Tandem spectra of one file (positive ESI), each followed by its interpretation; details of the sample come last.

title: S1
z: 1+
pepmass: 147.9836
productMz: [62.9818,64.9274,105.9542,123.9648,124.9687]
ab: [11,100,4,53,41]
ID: Likely inorganic or metal-containing ion. (p = 0.80). It comes off at 3.0 min.

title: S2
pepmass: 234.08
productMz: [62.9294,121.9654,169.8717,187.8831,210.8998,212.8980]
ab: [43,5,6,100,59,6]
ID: Likely inorganic or metal-containing ion. (p = 0.80). It comes off at 2.9 min.

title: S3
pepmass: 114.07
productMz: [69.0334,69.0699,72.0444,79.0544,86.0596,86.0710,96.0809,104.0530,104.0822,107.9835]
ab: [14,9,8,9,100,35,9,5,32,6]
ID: Unknown. It comes off at 3.1 min.

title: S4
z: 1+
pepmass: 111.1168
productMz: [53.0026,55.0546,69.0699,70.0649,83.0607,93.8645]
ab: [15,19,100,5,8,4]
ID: Low-mass fragments fit 69.0699 C5H9+, 55.0546 C4H7+. It comes off at 3.2 min.

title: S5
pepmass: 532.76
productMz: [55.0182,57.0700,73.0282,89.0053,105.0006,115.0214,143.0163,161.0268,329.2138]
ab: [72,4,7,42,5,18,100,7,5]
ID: Low-mass fragments fit 73.0282 C3H5O2+, 55.0182 C3H3O+. It comes off at 3.3 min.

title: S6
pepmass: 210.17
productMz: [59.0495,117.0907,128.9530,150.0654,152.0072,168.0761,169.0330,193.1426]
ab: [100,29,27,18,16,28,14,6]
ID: Not annotated. It comes off at 2.9 min.

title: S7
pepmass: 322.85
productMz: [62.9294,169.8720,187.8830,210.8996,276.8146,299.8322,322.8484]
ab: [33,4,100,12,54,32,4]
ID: Likely inorganic or metal-containing ion. (p = 0.80). It comes off at 3.2 min.

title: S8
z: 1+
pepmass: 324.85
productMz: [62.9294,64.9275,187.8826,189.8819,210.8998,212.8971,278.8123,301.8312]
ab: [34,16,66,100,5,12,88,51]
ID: Likely inorganic or metal-containing ion. (p = 0.80). It comes off at 2.9 min.

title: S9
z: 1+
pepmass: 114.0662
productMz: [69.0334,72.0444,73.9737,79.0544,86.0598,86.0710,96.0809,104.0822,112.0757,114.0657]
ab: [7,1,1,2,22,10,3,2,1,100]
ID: Low-mass fragments fit 86.0710 C3H8N3+, 86.0598 C4H8NO+, 72.0444 C3H6NO+, 69.0334 C4H5O+. It comes off at 2.8 min.

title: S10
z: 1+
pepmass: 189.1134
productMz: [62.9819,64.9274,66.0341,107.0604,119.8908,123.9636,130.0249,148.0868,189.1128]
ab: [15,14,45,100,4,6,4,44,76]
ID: Low-mass fragments fit 148.0868 C8H10N3+, 107.0604 C6H7N2+, 66.0341 C4H4N+. It comes off at 3.2 min.

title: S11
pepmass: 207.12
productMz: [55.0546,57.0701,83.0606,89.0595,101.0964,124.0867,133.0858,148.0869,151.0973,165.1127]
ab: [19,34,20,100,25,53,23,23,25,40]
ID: Low-mass fragments fit 133.0858 C6H13O3+, 124.0867 C6H10N3+, 83.0606 C4H7N2+, 57.0701 C4H9+, 55.0546 C4H7+. It comes off at 3.0 min.

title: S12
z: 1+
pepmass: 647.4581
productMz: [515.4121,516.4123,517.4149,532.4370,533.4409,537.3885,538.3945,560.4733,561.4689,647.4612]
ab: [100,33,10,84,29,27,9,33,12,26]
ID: No annotation. It comes off at 3.3 min.

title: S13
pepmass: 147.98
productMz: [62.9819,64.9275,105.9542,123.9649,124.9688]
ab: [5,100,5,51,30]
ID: Likely inorganic or metal-containing ion. (p = 0.80). It comes off at 3.3 min.

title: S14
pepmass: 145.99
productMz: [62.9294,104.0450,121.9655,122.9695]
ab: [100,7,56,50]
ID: Likely inorganic or metal-containing ion. (p = 0.80). It comes off at 3.3 min.

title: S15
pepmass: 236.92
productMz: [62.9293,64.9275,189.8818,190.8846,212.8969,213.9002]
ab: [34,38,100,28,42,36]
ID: Likely inorganic or metal-containing ion. (p = 0.80). It comes off at 3.3 min.

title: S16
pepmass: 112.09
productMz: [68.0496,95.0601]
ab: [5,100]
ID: No annotation. It comes off at 3.2 min.

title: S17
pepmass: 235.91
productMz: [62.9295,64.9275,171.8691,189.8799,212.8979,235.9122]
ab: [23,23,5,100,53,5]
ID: Likely inorganic or metal-containing ion. (p = 0.80). It comes off at 3.4 min.

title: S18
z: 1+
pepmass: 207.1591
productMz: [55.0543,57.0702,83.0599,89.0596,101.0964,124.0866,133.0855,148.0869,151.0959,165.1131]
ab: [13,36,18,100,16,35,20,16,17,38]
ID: Low-mass fragments fit 165.1131 C8H13N4+, 148.0869 C8H10N3+, 133.0855 C6H13O3+, 124.0866 C6H10N3+, 101.0964 C6H13O+, 89.0596 C4H9O2+, 83.0599 C4H7N2+, 57.0702 C4H9+. It comes off at 3.1 min.

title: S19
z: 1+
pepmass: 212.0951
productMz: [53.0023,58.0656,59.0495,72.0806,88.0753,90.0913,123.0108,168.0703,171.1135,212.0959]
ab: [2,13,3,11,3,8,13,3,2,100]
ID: Low-mass fragments fit 90.0913 C4H12NO+, 88.0753 C4H10NO+, 72.0806 C4H10N+, 59.0495 C3H7O+, 58.0656 C3H8N+. It comes off at 2.8 min.

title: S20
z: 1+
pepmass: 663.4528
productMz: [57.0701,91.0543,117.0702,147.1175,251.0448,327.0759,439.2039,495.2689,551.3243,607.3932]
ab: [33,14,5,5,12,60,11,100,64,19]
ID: Low-mass fragments fit 91.0543 C7H7+, 57.0701 C4H9+. It comes off at 3.3 min.

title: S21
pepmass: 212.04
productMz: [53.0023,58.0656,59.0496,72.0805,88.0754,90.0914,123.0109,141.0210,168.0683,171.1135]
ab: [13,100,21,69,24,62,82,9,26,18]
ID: Low-mass fragments fit 59.0496 C3H7O+, 58.0656 C3H8N+. It comes off at 3.1 min.

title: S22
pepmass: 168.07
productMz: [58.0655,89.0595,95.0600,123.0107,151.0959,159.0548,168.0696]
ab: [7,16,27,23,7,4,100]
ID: Low-mass fragments fit 95.0600 C5H7N2+, 89.0595 C4H9O2+, 58.0655 C3H8N+. It comes off at 3.3 min.

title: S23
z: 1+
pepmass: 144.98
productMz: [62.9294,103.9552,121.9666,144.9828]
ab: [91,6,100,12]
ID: Likely inorganic or metal-containing ion. This scan alone may not settle the call. (p = 0.78). It comes off at 3.1 min.

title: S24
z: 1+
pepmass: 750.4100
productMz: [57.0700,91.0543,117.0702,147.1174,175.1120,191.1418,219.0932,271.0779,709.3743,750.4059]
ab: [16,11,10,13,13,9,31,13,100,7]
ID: Low-mass fragments fit 117.0702 C9H9+, 91.0543 C7H7+, 57.0700 C4H9+. It comes off at 3.3 min.

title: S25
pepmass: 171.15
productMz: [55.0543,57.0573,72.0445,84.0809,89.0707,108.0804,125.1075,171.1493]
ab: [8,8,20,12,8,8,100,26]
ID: Low-mass fragments fit 125.1075 C7H13N2+, 89.0707 C3H9N2O+, 84.0809 C5H10N+, 72.0445 C3H6NO+, 55.0543 C4H7+. It comes off at 3.3 min.

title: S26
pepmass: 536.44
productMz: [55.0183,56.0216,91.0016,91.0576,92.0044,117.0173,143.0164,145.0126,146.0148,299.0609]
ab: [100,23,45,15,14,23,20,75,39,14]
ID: Low-mass fragments fit 55.0183 C3H3O+. It comes off at 3.3 min.

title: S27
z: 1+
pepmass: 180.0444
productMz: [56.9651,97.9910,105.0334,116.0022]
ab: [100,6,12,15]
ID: Reads as calcium adduct ion (CaC6H10N3O+). (p = 0.90). It comes off at 3.1 min.

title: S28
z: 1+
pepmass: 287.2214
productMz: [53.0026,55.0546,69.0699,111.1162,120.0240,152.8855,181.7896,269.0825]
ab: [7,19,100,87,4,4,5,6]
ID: Low-mass fragments fit 111.1162 C8H15+, 69.0699 C5H9+, 55.0546 C4H7+. It comes off at 3.2 min.

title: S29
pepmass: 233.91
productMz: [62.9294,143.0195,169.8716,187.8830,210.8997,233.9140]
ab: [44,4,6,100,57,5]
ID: Likely inorganic or metal-containing ion. (p = 0.80). It comes off at 3.4 min.

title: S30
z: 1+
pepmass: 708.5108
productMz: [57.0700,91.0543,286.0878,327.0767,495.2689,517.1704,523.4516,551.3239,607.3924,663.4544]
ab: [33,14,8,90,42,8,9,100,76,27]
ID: Low-mass fragments fit 91.0543 C7H7+, 57.0700 C4H9+. It comes off at 3.3 min.

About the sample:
Organism: Homo sapiens
Instrument: Q Exactive
Run details: smoking: NonSmoker; method: pHILIC, Q Exactive, positive mode MS/MS; extract: chloroform/methanol/water (1:3:1); material: urine; clinical group: resistant hypertension patients
Dataset: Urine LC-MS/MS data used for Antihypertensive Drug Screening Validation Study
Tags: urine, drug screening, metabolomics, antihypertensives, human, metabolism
